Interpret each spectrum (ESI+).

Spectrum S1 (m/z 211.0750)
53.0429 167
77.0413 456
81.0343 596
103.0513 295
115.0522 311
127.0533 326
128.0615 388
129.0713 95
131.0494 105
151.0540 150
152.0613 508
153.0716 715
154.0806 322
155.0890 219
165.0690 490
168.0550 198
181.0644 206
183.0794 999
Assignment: Ion formula C14H11O2+; adduct and structure open. This ion alone may not settle the call. Retention time: 1026 s.

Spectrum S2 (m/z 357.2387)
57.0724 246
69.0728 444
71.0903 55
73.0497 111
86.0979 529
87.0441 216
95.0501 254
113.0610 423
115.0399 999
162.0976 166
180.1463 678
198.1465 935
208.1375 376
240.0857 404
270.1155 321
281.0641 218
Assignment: Best ion formula, uncertain: C18H33N2O5+. Retention time: 1028 s.

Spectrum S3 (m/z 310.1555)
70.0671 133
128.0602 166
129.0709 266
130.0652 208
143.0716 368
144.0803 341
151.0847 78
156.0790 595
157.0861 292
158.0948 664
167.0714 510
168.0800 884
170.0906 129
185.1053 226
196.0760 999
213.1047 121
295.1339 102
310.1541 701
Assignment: Low-mass fragments fit 130.0652 C9H8N+, 129.0709 C10H9+. Often a marker: 130.0652 (indole methylene); isomers are possible. No confident formula. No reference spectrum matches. Retention time: 1031 s.

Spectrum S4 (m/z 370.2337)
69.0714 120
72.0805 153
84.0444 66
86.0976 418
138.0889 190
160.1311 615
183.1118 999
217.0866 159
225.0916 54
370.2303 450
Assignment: Low-mass fragments fit 86.0976 C5H12N+, 84.0444 C4H6NO+, 72.0805 C4H10N+. Often a marker: 86.0976 (leucine or isoleucine immonium); isomers are possible. No confident formula. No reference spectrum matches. Retention time: 1032 s.

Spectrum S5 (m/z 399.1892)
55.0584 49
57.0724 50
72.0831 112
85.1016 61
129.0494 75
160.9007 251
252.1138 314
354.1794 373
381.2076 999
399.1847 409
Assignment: Ion formula C20H28N2NaO5+; adduct and structure open. This ion alone may not settle the call. Retention time: 1037 s.

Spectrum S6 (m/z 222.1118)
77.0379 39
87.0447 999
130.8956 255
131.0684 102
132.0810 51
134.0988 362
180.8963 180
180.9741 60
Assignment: Best ion formula, uncertain: C12H16NO3+. Retention time: 1038 s.
Peak assignments: m/z 87.0447 C4H7O2+; m/z 132.0810 C9H10N+ (C3H6O3 lost)

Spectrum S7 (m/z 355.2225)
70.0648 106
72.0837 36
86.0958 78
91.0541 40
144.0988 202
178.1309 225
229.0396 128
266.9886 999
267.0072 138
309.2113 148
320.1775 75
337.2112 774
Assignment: Mass differences fit H2O to 337.2112. Low-mass fragments fit 86.0958 C5H12N+, 70.0648 C4H8N+. No confident formula. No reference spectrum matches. Retention time: 1043 s.

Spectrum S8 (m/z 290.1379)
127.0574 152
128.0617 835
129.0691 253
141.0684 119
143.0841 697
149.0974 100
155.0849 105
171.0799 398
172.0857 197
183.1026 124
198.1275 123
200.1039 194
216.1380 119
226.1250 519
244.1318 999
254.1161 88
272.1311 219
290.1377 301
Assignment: Mass differences fit CH2O2 to 244.1318, C2H2O3 to 216.1380. Low-mass fragments fit 149.0974 C10H13O+. No confident formula. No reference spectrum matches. Retention time: 1046 s.

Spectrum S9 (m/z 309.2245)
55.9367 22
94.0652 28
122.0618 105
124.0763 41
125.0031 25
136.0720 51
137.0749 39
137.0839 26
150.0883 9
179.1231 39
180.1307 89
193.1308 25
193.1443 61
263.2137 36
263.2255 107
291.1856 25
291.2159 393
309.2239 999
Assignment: Mass differences fit H2O to 291.2159. Low-mass fragments fit 94.0652 C6H8N+. Formula candidates: C15H33O6+ (score 0.21, explains 24%). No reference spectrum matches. Retention time: 1048 s.

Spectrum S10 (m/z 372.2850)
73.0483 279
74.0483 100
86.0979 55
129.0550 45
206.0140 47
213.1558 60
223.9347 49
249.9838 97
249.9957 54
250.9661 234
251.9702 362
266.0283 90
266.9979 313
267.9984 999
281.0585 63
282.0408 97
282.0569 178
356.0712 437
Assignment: Best ion formula, uncertain: C19H38N3O4+. Much of the strong signal is not assigned to this ion. Retention time: 1052 s.

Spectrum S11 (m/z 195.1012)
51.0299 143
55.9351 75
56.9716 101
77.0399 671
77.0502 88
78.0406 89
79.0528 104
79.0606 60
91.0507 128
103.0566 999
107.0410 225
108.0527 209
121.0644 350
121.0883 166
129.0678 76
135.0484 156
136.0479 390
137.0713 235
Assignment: Ion C11H15O3+, likely [M+H]+ of C11H14O3; structure open. Much of the strong signal is not assigned to this ion. Retention time: 1056 s.

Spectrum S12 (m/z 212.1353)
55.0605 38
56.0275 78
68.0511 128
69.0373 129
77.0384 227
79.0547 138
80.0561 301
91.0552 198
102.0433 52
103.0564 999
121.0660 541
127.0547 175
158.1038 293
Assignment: Mass differences fit 3 H2O to 158.1038. No confident formula. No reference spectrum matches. Retention time: 1059 s.

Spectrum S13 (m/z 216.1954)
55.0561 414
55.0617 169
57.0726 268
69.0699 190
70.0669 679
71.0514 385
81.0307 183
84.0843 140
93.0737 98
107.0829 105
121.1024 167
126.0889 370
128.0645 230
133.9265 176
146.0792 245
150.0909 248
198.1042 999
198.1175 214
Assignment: Ion formula C12H26NO2+; adduct and structure open. Much of the strong signal is not assigned to this ion. Retention time: 1059 s.

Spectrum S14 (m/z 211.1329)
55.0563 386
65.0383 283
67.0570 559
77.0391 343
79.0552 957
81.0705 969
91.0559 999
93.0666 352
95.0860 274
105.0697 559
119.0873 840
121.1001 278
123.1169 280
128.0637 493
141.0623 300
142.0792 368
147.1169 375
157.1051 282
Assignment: Ion formula C12H19O3+; adduct and structure open. This ion alone may not settle the call. Retention time: 1060 s.

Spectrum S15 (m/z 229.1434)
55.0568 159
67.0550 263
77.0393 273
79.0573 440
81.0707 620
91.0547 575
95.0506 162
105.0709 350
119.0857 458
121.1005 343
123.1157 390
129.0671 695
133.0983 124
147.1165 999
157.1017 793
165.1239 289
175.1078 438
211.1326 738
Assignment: Likely the lipid FA 12:2;O2 (C12H20O4, [M+H]+). Retention time: 1060 s.
Peak assignments: m/z 67.0550 C5H7+; m/z 77.0393 C6H5+; m/z 81.0707 C6H9+; m/z 91.0547 C7H7+; m/z 105.0709 C8H9+; m/z 119.0857 C9H11+; m/z 121.1005 C9H13+; m/z 147.1165 C11H15+ (CH6O4 lost); m/z 157.1017 C12H13+ (H8O4 lost); m/z 211.1326 C12H19O3+ (H2O lost)

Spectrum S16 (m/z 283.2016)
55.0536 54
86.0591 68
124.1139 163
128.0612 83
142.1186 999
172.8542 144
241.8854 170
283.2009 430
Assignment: Best ion formula, uncertain: C15H27N2O3+. This scan alone may not settle the call. Much of the strong signal is not assigned to this ion. Retention time: 1063 s.

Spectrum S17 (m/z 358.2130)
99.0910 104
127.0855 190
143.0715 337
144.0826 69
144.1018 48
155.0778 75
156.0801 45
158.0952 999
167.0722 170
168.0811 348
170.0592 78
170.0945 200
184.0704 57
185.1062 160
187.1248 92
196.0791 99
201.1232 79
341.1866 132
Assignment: Ion C20H28N3O3+, likely [M+H]+ of C20H27N3O3; structure open. Retention time: 1070 s.
Possible structures for C20H27N3O3 [M+H]+ (probability): 0.13 CCOC(=O)C(NC(=O)C1Cc2c([nH]c3ccccc23)C(C)N1)C(C)C (in silico); 0.87 other
Peak assignments: m/z 99.0910 C5H11N2+; m/z 143.0715 C7H11O3+; m/z 144.1018 C7H14NO2+; m/z 156.0801 C11H10N+; m/z 167.0722 C12H9N+•; m/z 168.0811 C12H10N+; m/z 170.0592 C11H8NO+; m/z 201.1232 C9H17N2O3+; m/z 341.1866 C20H25N2O3+ (NH3 lost)

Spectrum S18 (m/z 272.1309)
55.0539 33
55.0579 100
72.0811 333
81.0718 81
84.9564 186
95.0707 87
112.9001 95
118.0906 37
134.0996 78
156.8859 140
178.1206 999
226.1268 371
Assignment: Mass differences fit CH2O2 to 226.1268. Low-mass fragments fit 72.0811 C4H10N+. No confident formula. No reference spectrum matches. Retention time: 1073 s.

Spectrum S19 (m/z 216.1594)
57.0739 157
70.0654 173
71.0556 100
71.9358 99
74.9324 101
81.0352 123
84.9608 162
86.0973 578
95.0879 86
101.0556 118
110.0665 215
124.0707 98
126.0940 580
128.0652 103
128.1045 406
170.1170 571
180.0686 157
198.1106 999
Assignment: Ion formula C11H22NO3+; adduct and structure open. Retention time: 1079 s.

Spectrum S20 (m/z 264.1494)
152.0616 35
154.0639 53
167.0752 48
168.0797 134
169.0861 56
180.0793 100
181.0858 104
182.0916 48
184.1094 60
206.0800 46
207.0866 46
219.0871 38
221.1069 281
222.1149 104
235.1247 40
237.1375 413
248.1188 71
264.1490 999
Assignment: Best ion formula, uncertain: C17H18N3+. Retention time: 1081 s.
Peak assignments: m/z 221.1069 C15H13N2+ (C2H5N lost); m/z 222.1149 C15H14N2+•; m/z 235.1247 C16H15N2+ (CH3N lost); m/z 237.1375 C16H17N2+ (HCN lost); m/z 248.1188 C16H14N3+ (CH4 lost); m/z 264.1490 precursor

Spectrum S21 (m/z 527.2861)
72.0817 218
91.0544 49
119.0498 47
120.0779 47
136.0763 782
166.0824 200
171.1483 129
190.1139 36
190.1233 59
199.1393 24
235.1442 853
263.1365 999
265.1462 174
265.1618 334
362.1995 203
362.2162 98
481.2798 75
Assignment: [M+H]+ of C28H38N4O6; a weak lead is Bilaid C, CC(C)C(NC(=O)C(N)Cc1ccc(O)cc1)C(=O)NC(C(=O)NC(Cc1ccccc1)C(=O)O)C(C)C or something close to it. Class: Carboxylic acids and derivatives. Retention time: 1083 s.
Possible structures for C28H38N4O6 [M+H]+ (probability): 0.55 Bilaid C, CC(C)C(NC(=O)C(N)Cc1ccc(O)cc1)C(=O)NC(C(=O)NC(Cc1ccccc1)C(=O)O)C(C)C; 0.45 other
Peak assignments: m/z 72.0817 C4H10N+; m/z 91.0544 C7H7+; m/z 119.0498 C8H7O+; m/z 120.0779 C3H10N3O2+; m/z 136.0763 C8H10NO+; m/z 166.0824 C4H12N3O4+; m/z 171.1483 C9H19N2O+; m/z 190.1233 C12H16NO+; m/z 235.1442 C13H19N2O2+; m/z 263.1365 C9H19N4O5+; m/z 265.1462 C16H17N4+; m/z 481.2798 C27H37N4O4+ (CH2O2 lost)

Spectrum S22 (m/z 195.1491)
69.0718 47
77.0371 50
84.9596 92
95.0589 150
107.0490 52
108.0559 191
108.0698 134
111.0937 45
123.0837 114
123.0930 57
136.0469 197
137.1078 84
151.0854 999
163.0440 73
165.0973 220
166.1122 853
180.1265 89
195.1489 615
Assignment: Best ion formula, uncertain: C11H19N2O+. The call may need more than this one scan. Retention time: 1085 s.

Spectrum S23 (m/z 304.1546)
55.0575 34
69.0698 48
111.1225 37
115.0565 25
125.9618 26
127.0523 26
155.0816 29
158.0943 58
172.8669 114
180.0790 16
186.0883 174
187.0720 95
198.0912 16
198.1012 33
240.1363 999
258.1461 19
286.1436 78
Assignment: Best ion formula, uncertain: C17H22NO4+. This scan alone may not settle the call. Retention time: 1089 s.
Peak assignments: m/z 69.0698 C5H9+; m/z 240.1363 C13H20O4+•; m/z 286.1436 C17H20NO3+ (H2O lost)

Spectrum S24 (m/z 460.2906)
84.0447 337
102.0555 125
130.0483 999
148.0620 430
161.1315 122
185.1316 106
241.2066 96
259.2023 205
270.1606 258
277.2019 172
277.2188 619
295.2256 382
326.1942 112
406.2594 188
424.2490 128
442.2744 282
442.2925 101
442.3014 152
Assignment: Mass differences fit 3 H2O to 406.2594. Low-mass fragments fit 102.0555 C4H8NO2+, 84.0447 C4H6NO+. Often a marker: 84.0447 (glutamate or glutamine fragment); isomers are possible. No confident formula. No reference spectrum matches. Retention time: 1095 s.

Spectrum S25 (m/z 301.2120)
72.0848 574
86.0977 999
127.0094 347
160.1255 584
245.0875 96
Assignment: Best ion formula, uncertain: C15H29N2O4+. Retention time: 1097 s.
Peak assignments: m/z 86.0977 C5H12N+; m/z 160.1255 C12H16+•

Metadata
Source given for the study: vinegar
Acquired on: Agilent 5977B,  TripleTOF5600
Sample metadata: material: commercial vinegar
Study: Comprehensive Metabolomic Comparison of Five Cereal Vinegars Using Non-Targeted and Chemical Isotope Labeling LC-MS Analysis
Keywords: GC-MS, LC-MS
